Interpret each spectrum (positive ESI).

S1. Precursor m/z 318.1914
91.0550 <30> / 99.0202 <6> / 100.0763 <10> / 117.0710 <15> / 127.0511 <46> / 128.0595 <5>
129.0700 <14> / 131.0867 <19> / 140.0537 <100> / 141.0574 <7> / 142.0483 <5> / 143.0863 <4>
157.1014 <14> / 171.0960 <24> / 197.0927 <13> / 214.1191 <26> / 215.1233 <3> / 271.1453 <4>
Low-mass fragments fit 131.0867 C10H11+, 117.0710 C9H9+, 91.0550 C7H7+. Elutes at 4.2 min.

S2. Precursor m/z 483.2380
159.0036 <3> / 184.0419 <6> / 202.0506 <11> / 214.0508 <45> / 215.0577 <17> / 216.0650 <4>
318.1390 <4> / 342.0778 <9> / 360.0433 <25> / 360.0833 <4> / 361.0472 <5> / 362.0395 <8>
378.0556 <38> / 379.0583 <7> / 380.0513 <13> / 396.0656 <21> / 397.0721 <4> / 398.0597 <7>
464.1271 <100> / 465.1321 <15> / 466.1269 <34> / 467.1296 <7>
Best ion formula, uncertain: C26H36NaO7+. Another ion of the same compound would help confirm this. Much of the strong signal is not assigned to this ion. Elutes at 4.6 min.

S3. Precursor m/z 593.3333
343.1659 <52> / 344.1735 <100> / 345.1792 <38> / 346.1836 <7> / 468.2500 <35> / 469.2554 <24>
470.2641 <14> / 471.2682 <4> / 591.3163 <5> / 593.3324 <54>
Ion C33H45N4O6+, likely [M+H]+ of C33H44N4O6; structure open. Class: Tetrapyrroles and derivatives. Elutes at 4.1 min.
Chance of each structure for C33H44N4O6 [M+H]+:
  12% CCC1=C(C)C(=O)NC1CC1=NC(=Cc2[nH]c(CC3NC(=O)C(CC)C3C)c(C)c2CCC(=O)O)C(CCC(=O)O)=C1C (in silico)
  4% CCC=C(C)C(Cc1[nH]c(C=C2N=C(CC3NC(=O)C(C)=C3CC)C(C)=C2CCC(=O)O)c(CCC(=O)O)c1C)NC=O
  84% something else
Annotated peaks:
  593.3324 C33H45N4O6+ (precursor)
  470.2641 C26H36N3O5+
  468.2500 C26H34N3O5+

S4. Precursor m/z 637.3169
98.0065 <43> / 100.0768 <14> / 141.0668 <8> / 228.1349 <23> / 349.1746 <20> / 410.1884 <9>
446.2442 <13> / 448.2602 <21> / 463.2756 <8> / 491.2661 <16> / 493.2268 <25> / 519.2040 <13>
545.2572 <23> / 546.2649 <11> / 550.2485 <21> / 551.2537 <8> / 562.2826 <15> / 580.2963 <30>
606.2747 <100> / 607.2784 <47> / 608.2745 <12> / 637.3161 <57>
Likely CNC(=O)NC(CCN1CCOCC1)C(=O)NC(CCC(Cc1ccccc1)NC(=O)OCc1cncs1)Cc1ccccc1 (C33H44N6O5S, [M+H]+). Class: Carboxylic acids and derivatives. Elutes at 4.4 min.
Chance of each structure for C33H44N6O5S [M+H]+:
  79% CNC(=O)NC(CCN1CCOCC1)C(=O)NC(CCC(Cc1ccccc1)NC(=O)OCc1cncs1)Cc1ccccc1
  21% something else
Annotated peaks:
  637.3161 C33H45N6O5S+ (precursor)
  606.2747 C32H40N5O5S+ (loss of CH5N)
  580.2963 C31H42N5O4S+ (loss of C2H3NO)
  550.2485 C29H36N5O4S+ (loss of C4H9NO)
  228.1349 C10H18N3O3+ (*C(=O)C(CCN1CCOCC1)NC(=O)NC)
  141.0668 C6H9N2O2+
  100.0768 C5H10NO+ methylene-morpholinium
  98.0065 C4H4NS+ (*Cc1cncs1)

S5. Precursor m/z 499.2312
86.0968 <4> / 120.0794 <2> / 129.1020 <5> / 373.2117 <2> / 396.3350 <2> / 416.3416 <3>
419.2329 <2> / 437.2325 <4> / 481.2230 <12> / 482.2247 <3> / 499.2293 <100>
Neutral losses: H2O to 481.2230. Low-mass fragments fit 86.0968 C5H12N+. Ranked ion formulas (unconfirmed): C23H35N2O10+ 0.11. Elutes at 4.2 min.

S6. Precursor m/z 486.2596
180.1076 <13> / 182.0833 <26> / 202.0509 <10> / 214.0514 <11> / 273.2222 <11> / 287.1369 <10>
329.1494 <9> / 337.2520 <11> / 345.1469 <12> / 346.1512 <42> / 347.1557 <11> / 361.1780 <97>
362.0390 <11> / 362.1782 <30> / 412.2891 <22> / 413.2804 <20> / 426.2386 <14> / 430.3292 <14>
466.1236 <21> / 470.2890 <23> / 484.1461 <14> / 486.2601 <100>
Best ion formula, uncertain: C26H36N3O6+. A better scan would help confirm this. Elutes at 4.7 min.
Annotated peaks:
  486.2601 C26H36N3O6+ (precursor)
  426.2386 C24H32N3O4+ (loss of C2H4O2)
  362.1782 C23H24NO3+
  361.1780 C19H25N2O5+
  345.1469 C18H21N2O5+
  329.1494 C18H21N2O4+
  273.2222 C19H29O+
  214.0514 C12H8NO3+
  202.0509 C11H8NO3+
  182.0833 C9H12NO3+

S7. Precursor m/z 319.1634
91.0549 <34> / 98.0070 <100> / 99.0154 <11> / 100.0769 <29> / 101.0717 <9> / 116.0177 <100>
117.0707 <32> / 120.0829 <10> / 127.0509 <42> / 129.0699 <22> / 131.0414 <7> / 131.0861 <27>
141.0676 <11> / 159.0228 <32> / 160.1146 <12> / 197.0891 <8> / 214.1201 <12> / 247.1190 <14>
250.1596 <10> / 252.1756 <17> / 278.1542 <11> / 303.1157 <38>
Low-mass fragments fit 131.0861 C10H11+, 117.0707 C9H9+, 101.0717 C4H9N2O+, 100.0769 C5H10NO+, 91.0549 C7H7+. Elutes at 4.4 min.

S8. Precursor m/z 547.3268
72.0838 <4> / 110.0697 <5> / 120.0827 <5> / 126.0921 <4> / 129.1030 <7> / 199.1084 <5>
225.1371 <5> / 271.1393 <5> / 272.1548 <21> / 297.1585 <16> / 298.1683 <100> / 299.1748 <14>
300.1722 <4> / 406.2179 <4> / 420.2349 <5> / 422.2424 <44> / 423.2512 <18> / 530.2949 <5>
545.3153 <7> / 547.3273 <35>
Best ion formula, uncertain: C32H43N4O4+. A better scan would help confirm this. Elutes at 4.4 min.
Annotated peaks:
  547.3273 C32H43N4O4+ (precursor)
  420.2349 C30H30NO+
  299.1748 C13H23N4O4+
  297.1585 C13H21N4O4+
  225.1371 C10H17N4O2+
  199.1084 C9H15N2O3+
  129.1030 C6H13N2O+
  126.0921 C7H12NO+
  120.0827 C8H10N+

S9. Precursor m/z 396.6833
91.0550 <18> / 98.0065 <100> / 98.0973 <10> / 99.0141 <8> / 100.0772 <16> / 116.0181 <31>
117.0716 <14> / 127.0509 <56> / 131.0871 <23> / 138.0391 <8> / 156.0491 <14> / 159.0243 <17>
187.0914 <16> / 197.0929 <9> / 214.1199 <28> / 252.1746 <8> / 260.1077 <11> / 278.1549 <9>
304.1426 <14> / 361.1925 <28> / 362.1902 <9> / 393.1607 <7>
Low-mass fragments fit 131.0871 C10H11+, 117.0716 C9H9+, 100.0772 C5H10NO+, 98.0973 C6H12N+, 91.0550 C7H7+. Elutes at 4.7 min.

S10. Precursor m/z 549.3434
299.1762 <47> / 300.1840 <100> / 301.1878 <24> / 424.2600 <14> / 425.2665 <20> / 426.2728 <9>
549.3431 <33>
Ion C32H45N4O4+, likely [M+H]+ of C32H44N4O4; structure open. Class: Tetrapyrroles and derivatives. A better scan would help confirm this. Elutes at 4.5 min.
Annotated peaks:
  549.3431 C32H45N4O4+ (precursor)
  424.2600 C25H34N3O3+
  299.1762 C18H23N2O2+

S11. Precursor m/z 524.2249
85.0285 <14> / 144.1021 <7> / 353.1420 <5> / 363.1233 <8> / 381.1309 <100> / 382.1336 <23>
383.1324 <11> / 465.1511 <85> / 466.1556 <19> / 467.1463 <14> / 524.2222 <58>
Neutral losses: C3H9N to 465.1511. Low-mass fragments fit 85.0285 C4H5O2+. Elutes at 5.0 min.

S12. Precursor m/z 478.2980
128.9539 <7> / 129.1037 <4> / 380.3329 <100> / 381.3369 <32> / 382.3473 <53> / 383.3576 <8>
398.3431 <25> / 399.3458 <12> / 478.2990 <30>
Best ion formula, uncertain: C27H44NO4S+. Class: Steroids and steroid derivatives. Elutes at 4.5 min.
Annotated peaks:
  478.2990 C27H44NO4S+ (precursor)
  398.3431 C27H44NO+ (loss of SO3)
  382.3473 C27H44N+ (loss of O4S)
  380.3329 C27H42N+ (loss of H2O4S)

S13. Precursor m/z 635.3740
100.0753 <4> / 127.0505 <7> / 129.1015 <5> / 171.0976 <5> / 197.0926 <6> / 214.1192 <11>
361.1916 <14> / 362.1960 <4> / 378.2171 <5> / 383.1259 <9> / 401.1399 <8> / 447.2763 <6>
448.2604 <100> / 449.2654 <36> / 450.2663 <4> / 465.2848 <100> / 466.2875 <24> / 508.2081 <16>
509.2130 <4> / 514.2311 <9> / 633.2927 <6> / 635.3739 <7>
Likely CC(C)c1nc(CN(C)C(=O)NC(CCN2CCOCC2)C(=O)NC(CCC(N)Cc2ccccc2)Cc2ccccc2)cs1 (C35H50N6O3S, [M+H]+). Class: Carboxylic acids and derivatives. Elutes at 4.2 min.
Chance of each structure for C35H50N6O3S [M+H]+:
  75% CC(C)c1nc(CN(C)C(=O)NC(CCN2CCOCC2)C(=O)NC(CCC(N)Cc2ccccc2)Cc2ccccc2)cs1
  25% something else
Annotated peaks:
  635.3739 C35H51N6O3S+ (precursor)
  448.2604 C27H34N3O3+
  401.1399 C18H21N6O3S+
  378.2171 C23H28N3O2+
  361.1916 C23H25N2O2+
  214.1192 C9H16N3O3+
  197.0926 C9H13N2O3+
  127.0505 C5H7N2O2+

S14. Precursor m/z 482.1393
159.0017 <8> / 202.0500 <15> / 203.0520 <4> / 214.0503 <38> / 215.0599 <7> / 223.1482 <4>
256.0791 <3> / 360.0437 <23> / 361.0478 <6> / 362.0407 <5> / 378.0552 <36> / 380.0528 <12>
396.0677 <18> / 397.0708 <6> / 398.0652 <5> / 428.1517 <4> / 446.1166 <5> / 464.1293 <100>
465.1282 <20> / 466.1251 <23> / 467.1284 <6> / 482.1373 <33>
Neutral losses: H2O to 464.1293. Ranked ion formulas (unconfirmed): C24H24N3O6S+ 0.25. Elutes at 4.7 min.

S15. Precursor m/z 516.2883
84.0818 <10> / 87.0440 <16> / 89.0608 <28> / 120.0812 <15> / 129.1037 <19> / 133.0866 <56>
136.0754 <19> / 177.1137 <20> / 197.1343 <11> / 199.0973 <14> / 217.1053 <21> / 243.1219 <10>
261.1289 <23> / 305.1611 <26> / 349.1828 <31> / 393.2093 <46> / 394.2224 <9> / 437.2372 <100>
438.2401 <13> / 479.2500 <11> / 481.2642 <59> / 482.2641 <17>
Low-mass fragments fit 129.1037 C6H13N2O+, 120.0812 C8H10N+, 89.0608 C4H9O2+, 87.0440 C4H7O2+, 84.0818 C5H10N+. Elutes at 4.1 min.

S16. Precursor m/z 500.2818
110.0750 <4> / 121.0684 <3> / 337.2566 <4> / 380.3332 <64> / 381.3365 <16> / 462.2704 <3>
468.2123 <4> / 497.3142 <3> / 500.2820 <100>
Best ion formula, uncertain: C27H43NNaO4S+. A better scan would help confirm this. Elutes at 4.4 min.
Annotated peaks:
  500.2820 C27H43NNaO4S+ (precursor)
  380.3332 C25H43NNa+
  121.0684 C5H13OS+

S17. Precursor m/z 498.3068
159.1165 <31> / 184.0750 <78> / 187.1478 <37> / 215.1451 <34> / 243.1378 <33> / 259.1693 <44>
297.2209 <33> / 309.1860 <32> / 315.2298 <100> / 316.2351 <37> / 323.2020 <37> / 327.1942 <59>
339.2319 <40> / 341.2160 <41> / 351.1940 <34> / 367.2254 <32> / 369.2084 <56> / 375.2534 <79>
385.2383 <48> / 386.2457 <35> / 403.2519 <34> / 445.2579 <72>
Not annotated. Elutes at 4.1 min.

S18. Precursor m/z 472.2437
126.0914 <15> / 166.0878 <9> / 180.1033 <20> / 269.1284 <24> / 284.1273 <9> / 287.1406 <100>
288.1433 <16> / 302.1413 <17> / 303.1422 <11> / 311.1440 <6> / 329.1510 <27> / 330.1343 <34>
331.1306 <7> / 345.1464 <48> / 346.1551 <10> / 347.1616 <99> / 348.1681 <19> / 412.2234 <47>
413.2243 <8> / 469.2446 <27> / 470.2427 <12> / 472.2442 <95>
Ion C25H34N3O6+, likely [M+H]+ of C25H33N3O6; structure open. Class: Tetrapyrroles and derivatives. Elutes at 4.3 min.
Annotated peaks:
  472.2442 C25H34N3O6+ (precursor)
  412.2234 C23H30N3O4+ (loss of C2H4O2)
  347.1616 C18H23N2O5+
  345.1464 C18H21N2O5+
  331.1306 C17H19N2O5+
  330.1343 C18H20NO5+
  329.1510 C18H21N2O4+
  311.1440 C23H19O+
  302.1413 C17H20NO4+
  287.1406 C16H19N2O3+
  269.1284 C16H17N2O2+
  180.1033 C10H14NO2+
  166.0878 C9H12NO2+
  126.0914 C7H12NO+

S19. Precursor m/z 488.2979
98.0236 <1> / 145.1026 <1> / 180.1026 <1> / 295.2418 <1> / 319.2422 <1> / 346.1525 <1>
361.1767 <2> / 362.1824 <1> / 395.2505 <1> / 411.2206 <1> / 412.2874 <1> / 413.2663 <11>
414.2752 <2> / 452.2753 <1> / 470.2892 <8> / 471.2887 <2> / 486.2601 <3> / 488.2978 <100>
Likely glycocholic acid, CC(CCC(=O)NCC(=O)O)C1CCC2C3C(O)CC4CC(O)CCC4(C)C3CC(O)C12C or a close isomer (C26H43NO6, [M+Na]+). Class: Steroids and steroid derivatives. Elutes at 4.7 min.
Chance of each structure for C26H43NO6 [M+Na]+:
  37% glycocholic acid, CC(CCC(=O)NCC(=O)O)C1CCC2C3C(O)CC4CC(O)CCC4(C)C3CC(O)C12C
  11% CC(CCC(=O)NCC(=O)O)C1CCC2C3CC(O)C4CC(O)CCC4(C)C3CC(O)C12C
  5% CC(CCC(=O)NCC(=O)O)C1CCC2C3(O)CCC4CC(O)CCC4(C)C3CC(O)C12C
  47% something else
Annotated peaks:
  488.2978 C26H43NNaO6+ (precursor)
  470.2892 C26H41NNaO5+ (loss of H2O)
  413.2663 C24H38NaO4+ (loss of C2H5NO2)
  180.1026 C10H14NO2+
  145.1026 C11H13+
  98.0236 C4H4NO2+

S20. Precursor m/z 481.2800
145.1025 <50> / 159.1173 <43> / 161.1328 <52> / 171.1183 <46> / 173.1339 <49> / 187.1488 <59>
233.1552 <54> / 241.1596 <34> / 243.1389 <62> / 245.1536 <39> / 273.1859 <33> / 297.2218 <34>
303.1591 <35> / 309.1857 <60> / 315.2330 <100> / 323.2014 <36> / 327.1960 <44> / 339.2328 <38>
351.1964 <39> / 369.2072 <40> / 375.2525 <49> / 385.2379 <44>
Best ion formula, uncertain: C26H41O8+. Elutes at 4.1 min.
Annotated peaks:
  385.2379 C24H33O4+ (loss of C2H8O4)
  375.2525 C23H35O4+
  369.2072 C23H29O4+
  351.1964 C23H27O3+
  339.2328 C23H31O2+
  315.2330 C21H31O2+
  303.1591 C18H23O4+
  297.2218 C21H29O+
  273.1859 C18H25O2+
  245.1536 C16H21O2+
  243.1389 C16H19O2+
  241.1596 C17H21O+
  233.1552 C15H21O2+
  187.1488 C14H19+
  173.1339 C13H17+
  171.1183 C13H15+
  161.1328 C12H17+
  159.1173 C12H15+
  145.1025 C11H13+

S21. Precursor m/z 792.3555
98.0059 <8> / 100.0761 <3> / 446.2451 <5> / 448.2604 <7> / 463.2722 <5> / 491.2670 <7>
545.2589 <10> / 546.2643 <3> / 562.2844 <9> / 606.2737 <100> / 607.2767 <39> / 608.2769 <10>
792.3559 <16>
[M+H]+ of C40H53N7O6S2; best candidate, uncertain: CN(Cc1csc(C(C)(C)O)n1)C(=O)NC(CCN1CCOCC1)C(=O)NC(CCC(Cc1ccccc1)NC(=O)OCc1cncs1)Cc1ccccc1. Class: Carboxylic acids and derivatives. Elutes at 4.7 min.
Chance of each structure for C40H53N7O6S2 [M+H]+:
  60% CN(Cc1csc(C(C)(C)O)n1)C(=O)NC(CCN1CCOCC1)C(=O)NC(CCC(Cc1ccccc1)NC(=O)OCc1cncs1)Cc1ccccc1
  4% CC(CO)c1nc(CN(C)C(=O)NC(CCN2CCOCC2)C(=O)NC(CCC(Cc2ccccc2)NC(=O)OCc2cncs2)Cc2ccccc2)cs1 (in silico)
  36% something else
Annotated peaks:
  792.3559 C40H54N7O6S2+ (precursor)
  98.0059 C4H4NS+

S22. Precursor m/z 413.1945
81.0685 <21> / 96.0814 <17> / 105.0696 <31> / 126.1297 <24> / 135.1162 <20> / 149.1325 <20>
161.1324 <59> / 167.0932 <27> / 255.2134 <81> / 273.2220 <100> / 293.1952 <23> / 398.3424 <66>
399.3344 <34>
Low-mass fragments fit 126.1297 C8H16N+, 96.0814 C6H10N+. Elutes at 5.0 min.

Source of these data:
Organism or sample type: Homo sapiens
Mass spectrometer: maXis
Preparation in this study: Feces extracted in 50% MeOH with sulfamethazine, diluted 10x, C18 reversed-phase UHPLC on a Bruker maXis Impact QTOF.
Material: feces
Extract: 50% methanol
Treatment: with buffer
Clinical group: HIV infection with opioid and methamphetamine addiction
Method: C18 RP-UHPLC, Bruker maXis Impact
Dataset: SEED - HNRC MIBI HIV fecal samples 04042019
Tags: CMI, SEED, HIV, fecal, Human
Accession: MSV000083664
